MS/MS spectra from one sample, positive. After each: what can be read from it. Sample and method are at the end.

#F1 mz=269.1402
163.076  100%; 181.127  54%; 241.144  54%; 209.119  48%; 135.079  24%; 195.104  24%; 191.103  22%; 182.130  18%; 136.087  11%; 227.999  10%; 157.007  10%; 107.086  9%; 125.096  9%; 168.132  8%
Ion formula C14H21O5+; adduct and structure open. A better scan would help confirm this. It comes off at 342 s.

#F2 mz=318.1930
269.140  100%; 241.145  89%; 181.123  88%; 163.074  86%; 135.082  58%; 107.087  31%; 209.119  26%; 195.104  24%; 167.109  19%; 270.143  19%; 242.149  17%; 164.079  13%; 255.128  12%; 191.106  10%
Ion formula C15H28NO6+; adduct and structure open. A better scan would help confirm this. It comes off at 341 s.

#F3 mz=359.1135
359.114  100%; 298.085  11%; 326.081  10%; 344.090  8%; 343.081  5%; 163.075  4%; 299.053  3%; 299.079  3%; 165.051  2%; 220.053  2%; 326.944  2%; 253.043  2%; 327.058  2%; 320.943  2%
Likely formula C19H18O7 ([M+H]+, ion C19H19O7+). It comes off at 330 s.

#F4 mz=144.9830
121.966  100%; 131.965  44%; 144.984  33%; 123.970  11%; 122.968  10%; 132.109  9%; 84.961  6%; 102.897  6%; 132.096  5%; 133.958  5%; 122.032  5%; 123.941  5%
Best ion formula, uncertain: C5H2N2NaS+. A better scan would help confirm this. Some main peaks are unassigned, so the spectrum may be mixed. It comes off at 330 s.

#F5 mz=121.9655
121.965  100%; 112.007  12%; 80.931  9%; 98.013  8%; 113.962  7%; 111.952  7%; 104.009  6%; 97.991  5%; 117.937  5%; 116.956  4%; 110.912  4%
Reads as inorganic or metal-containing ion. A better scan would help confirm this. Confidence 0.74. It comes off at 501 s.

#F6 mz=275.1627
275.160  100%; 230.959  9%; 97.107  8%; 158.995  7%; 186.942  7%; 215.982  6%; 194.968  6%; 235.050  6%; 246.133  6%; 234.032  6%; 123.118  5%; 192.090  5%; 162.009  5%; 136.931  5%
Ion formula C15H24NaO3+; adduct and structure open. This ion alone may not settle the call. It comes off at 427 s.

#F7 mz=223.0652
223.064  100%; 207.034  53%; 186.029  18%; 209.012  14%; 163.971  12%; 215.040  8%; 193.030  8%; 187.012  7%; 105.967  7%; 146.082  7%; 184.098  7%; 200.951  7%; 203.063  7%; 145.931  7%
Reads as siloxane background ion. A better scan would help confirm this. Confidence 0.93. It comes off at 398 s.

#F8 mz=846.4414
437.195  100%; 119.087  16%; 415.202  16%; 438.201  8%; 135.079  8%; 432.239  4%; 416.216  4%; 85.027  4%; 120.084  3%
[2M+NH4]+ of C24H30O6; probably Dimethyldibenzylidene sorbitol, Cc1ccc(C2OC3COC(c4ccc(C)c(C)c4)OC3C(C(O)CO)O2)cc1C or a near isomer. This ion alone may not settle the call. Confidence 0.72. It comes off at 369 s.
Peak formulas, by exact mass: m/z 135.079 C9H11O+; m/z 415.202 C31H27O+; m/z 432.239 C24H34NO6+; m/z 437.195 C26H29O6+

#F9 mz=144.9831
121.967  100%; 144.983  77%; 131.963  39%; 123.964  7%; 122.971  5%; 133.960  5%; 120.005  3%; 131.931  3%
Reads as inorganic or metal-containing ion. Confidence 0.80. It comes off at 361 s.

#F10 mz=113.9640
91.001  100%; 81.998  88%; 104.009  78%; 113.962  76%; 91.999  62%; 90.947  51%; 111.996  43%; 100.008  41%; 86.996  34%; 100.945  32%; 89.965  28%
Reads as inorganic or metal-containing ion. A better scan would help confirm this. Confidence 0.77. It comes off at 463 s.

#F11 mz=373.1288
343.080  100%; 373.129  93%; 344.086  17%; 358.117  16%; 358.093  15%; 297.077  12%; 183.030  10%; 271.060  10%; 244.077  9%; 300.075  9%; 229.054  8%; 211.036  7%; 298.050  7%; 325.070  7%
Tentatively Tangeritin, COc1ccc(-c2cc(=O)c3c(OC)c(OC)c(OC)c(OC)c3o2)cc1 or a related isomer (C20H20O7, [M+H]+). Confidence 0.56. It comes off at 337 s.
Peak formulas, by exact mass: m/z 183.030 C8H7O5+; m/z 271.060 C15H11O5+; m/z 297.077 C17H13O5+; m/z 325.070 C18H13O6+; m/z 343.080 C18H15O7+; m/z 373.129 precursor
Possible structures for C20H20O7 [M+H]+ (probability): Tangeritin, COc1ccc(-c2cc(=O)c3c(OC)c(OC)c(OC)c(OC)c3o2)cc1: 0.19; Sinensetin, COc1ccc(-c2cc(=O)c3c(OC)c(OC)c(OC)cc3o2)cc1OC: 0.03; other: 0.78

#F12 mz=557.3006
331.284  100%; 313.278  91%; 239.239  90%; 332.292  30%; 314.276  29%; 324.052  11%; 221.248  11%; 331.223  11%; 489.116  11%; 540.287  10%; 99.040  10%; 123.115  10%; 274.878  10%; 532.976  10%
Probably SQMG 16:0, C25H48O11S, as [M+H]+. It comes off at 430 s.

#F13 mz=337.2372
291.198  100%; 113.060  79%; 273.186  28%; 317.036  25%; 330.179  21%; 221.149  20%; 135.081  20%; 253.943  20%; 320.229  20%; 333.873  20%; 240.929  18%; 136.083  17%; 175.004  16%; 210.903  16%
Best ion formula, uncertain: C20H33O4+. It comes off at 432 s.

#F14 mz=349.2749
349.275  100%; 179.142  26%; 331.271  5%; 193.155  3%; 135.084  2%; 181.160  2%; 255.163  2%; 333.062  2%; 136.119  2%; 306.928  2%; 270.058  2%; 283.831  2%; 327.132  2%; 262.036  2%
Best ion formula, uncertain: C22H37O3+. Confidence 0.55. It comes off at 499 s.
Peak formulas, by exact mass: m/z 179.142 C12H19O+; m/z 181.160 C12H21O+; m/z 349.275 precursor
Possible structures for C22H36O3 [M+H]+ (probability): 12,15-Epoxy-13,14-dimethyleicosa-10,12,14-trienoic acid, CCCCCc1oc(C=CCCCCCCCCC(=O)O)c(C)c1C: 0.07; COC1C2C(C)CCCC2(C)C(=O)CC2=C(C)CCC1(OC)C2(C)C: 0.05; CCCC=Cc1oc(CCCCCCCCCCC(=O)O)c(C)c1C: 0.04; other: 0.84

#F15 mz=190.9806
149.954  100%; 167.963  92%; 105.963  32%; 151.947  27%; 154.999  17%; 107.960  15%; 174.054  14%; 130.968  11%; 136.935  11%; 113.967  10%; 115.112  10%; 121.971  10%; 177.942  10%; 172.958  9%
Reads as inorganic or metal-containing ion. Confidence 0.80. It comes off at 459 s.

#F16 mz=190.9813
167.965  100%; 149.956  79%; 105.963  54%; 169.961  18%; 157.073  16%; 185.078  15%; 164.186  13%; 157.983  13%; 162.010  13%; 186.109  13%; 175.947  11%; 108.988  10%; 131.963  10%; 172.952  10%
Reads as inorganic or metal-containing ion. A better scan would help confirm this. Confidence 0.76. It comes off at 421 s.

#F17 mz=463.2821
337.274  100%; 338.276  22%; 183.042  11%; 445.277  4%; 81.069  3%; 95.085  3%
Tentatively CCCCCC=CCC=CCCCCCCCC(=O)OCC(O)COP(=O)(O)OCC or a related isomer (C23H43O7P, [M+H]+). Class: Glycerophospholipids. Confidence 0.52. It comes off at 479 s.
Peak formulas, by exact mass: m/z 183.042 C5H12O5P+; m/z 337.274 C21H37O3+
Possible structures for C23H43O7P [M+H]+ (probability): CCCCCC=CCC=CCCCCCCCC(=O)OCC(O)COP(=O)(O)OCC: 0.41; CCCCCC=CCC=CCCCCCCCC(=O)OC(CO)COP(=O)(O)OCC (in silico): 0.05; other: 0.54

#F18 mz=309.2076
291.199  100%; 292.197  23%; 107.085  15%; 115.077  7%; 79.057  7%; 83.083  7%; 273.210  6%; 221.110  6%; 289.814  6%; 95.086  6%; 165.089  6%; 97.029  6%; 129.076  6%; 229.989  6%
Ion formula C18H29O4+; adduct and structure open. A better scan would help confirm this. It comes off at 389 s.

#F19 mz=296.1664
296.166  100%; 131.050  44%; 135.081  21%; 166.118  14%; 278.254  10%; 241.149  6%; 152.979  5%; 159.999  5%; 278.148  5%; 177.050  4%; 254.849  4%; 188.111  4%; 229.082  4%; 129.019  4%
Ion formula C19H22NO2+; adduct and structure open. A better scan would help confirm this. It comes off at 344 s.

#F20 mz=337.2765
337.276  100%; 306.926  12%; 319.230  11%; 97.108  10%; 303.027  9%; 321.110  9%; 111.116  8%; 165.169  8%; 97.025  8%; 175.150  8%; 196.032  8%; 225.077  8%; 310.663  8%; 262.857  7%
Best ion formula, uncertain: C21H37O3+. A better scan would help confirm this. It comes off at 481 s.

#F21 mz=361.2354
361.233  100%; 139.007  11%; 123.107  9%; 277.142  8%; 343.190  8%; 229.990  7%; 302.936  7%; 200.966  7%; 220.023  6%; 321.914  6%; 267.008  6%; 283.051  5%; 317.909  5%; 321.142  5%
Best ion formula, uncertain: C20H34NaO4+. A better scan would help confirm this. It comes off at 473 s.

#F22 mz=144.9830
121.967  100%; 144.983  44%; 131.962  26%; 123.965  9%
Best ion formula, uncertain: C5H2N2NaS+. A better scan would help confirm this. Some main peaks are unassigned, so the spectrum may be mixed. It comes off at 497 s.

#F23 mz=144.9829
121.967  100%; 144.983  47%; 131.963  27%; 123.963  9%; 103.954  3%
Reads as inorganic or metal-containing ion. Confidence 0.80. It comes off at 423 s.

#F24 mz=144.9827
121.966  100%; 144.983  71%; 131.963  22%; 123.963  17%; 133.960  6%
Reads as inorganic or metal-containing ion. Confidence 0.80. It comes off at 444 s.

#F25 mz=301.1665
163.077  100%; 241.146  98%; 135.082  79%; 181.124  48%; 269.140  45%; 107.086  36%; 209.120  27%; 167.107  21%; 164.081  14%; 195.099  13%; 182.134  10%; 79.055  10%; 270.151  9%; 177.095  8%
Ion formula C15H25O6+; adduct and structure open. A better scan would help confirm this. Some main peaks are unassigned, so the spectrum may be mixed. It comes off at 342 s.

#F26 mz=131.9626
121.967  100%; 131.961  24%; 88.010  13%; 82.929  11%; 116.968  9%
Reads as iron adduct ion (FeC4H5Na+). A better scan would help confirm this. Confidence 0.92. It comes off at 490 s.

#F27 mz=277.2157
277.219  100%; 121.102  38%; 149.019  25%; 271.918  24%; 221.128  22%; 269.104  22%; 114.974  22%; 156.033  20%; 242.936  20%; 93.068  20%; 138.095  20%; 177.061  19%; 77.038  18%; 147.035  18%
No annotation. It comes off at 413 s.

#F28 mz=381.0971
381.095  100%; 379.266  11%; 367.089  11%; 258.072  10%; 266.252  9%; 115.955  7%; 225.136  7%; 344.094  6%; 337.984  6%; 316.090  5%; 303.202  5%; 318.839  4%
Best ion formula, uncertain: C19H18NaO7+. A better scan would help confirm this. It comes off at 336 s.

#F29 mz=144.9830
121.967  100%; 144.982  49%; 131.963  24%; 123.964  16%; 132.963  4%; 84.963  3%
Best ion formula, uncertain: C5H2N2NaS+. A better scan would help confirm this. Some main peaks are unassigned, so the spectrum may be mixed. It comes off at 395 s.

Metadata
Source: Citrus sinensis
MS platform: maXis 4G
Extract: ethanol
Strain: Valencia orange
Material: leaf
Project: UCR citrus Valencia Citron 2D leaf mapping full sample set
